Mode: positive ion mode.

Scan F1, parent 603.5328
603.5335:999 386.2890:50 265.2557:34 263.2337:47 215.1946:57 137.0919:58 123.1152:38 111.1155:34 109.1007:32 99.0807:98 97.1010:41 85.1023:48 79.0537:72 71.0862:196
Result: Best ion formula, uncertain: C39H71O4+. RT 18.8 min.

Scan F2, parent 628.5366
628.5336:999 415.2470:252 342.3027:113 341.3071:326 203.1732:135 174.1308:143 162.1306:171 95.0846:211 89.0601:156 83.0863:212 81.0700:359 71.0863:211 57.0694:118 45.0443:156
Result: Small ions: 95.0846 C7H11+, 89.0601 C4H9O2+, 83.0863 C6H11+, 81.0700 C6H9+, 71.0863 C5H11+, 57.0694 C4H9+. Possible markers: 89.0601 (polyethylene glycol unit). RT 18.6 min.

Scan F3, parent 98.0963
98.0952:688[precursor] 70.0651:999[C4H8N+ (loss of C2H4)] 68.0503:150[C4H6N+ (loss of C2H6)] 41.0393:199[C3H5+ (loss of C3H7N)]
Result: Ion C6H12N+, likely [M+H]+ of C6H11N; structure open. Confidence 0.89. RT 18.6 min.
Chance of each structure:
1-ethyl-2-methylideneazetidine, C=C1CCN1CC as [M+H]+ (8%)
1-propyl-2,3-dihydroazet-1-ium, CCC[N+]1=CCC1 as [M]+ (6%)
something else (86%)

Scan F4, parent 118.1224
118.1221:153[precursor] 100.1122:111[C6H14N+ (loss of H2O)] 74.0971:84[C4H12N+ (loss of C2H4O)] 72.0809:204[C4H10N+ (loss of C2H6O)] 59.0734:999 58.0657:722[C3H8N+ (loss of C3H8O)] 46.0661:62 45.0343:109[C2H5O+ (loss of C4H11N)] 44.0501:267[C2H6N+ (loss of C4H10O)]
Result: Likely N,N-Diethylethanolamine, CCN(CC)CCO (C6H15NO, [M+H]+). Likely class: Organonitrogen compounds. Confidence 0.80. RT 18.6 min.
Chance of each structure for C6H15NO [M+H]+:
N,N-Diethylethanolamine, CCN(CC)CCO (80%)
something else (20%)

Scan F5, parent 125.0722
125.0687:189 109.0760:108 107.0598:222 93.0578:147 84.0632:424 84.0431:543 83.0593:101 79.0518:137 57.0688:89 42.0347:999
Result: Composition C6H9N2O+; not identified further. RT 18.7 min.

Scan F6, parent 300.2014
283.1558:105 244.2603:107 238.1757:42 216.0822:152 210.1807:148 182.1883:145 133.0845:230 96.9217:48 90.0893:71 89.0597:999[C4H9O2+] 87.0444:132[C4H7O2+] 45.0442:284 45.0339:731[C2H5O+]
Result: Likely Hexaethylene glycol, OCCOCCOCCOCCOCCOCCO (C12H26O7, [M+NH4]+). Confidence 0.86. RT 18.8 min.
Chance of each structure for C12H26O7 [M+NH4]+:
Hexaethylene glycol, OCCOCCOCCOCCOCCOCCO (86%)
something else (14%)

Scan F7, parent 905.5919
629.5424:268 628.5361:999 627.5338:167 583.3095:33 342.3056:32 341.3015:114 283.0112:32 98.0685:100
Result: Probably PI 38:4, C47H83O13P, as [M+NH4]+. The selected precursor is its M+1 isotope peak. Confidence 0.71. RT 18.6 min.

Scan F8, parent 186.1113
186.1119:999[precursor] 168.1016:172[C9H14NO2+ (loss of H2O)] 150.0896:78 130.1569:328 126.0913:468[C7H12NO+ (loss of C2H4O2)] 123.0793:45[C8H11O+ (loss of CH5NO2)] 122.0983:63 113.0583:114 81.0700:75[C6H9+] 74.0965:98[C4H12N+] 74.0592:158[C3H8NO+] 67.0551:78 57.0698:321[C4H9+] 55.0409:57
Result: Ion C9H16NO3+, likely [M+H]+ of C9H15NO3; structure open. Confidence 0.85. RT 18.7 min.
Chance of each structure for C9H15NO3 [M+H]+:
Ecgonine, CN1C2CCC1C(C(=O)O)C(O)C2 (11%)
something else (89%)

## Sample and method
Sample origin: Homo sapiens
MS platform: 6545 Q-TOF LC/MS
Study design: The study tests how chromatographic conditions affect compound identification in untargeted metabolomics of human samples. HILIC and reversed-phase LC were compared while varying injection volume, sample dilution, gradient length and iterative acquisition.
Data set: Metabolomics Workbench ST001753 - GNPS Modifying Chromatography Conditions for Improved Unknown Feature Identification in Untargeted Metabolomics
Tags: GNPS
Repository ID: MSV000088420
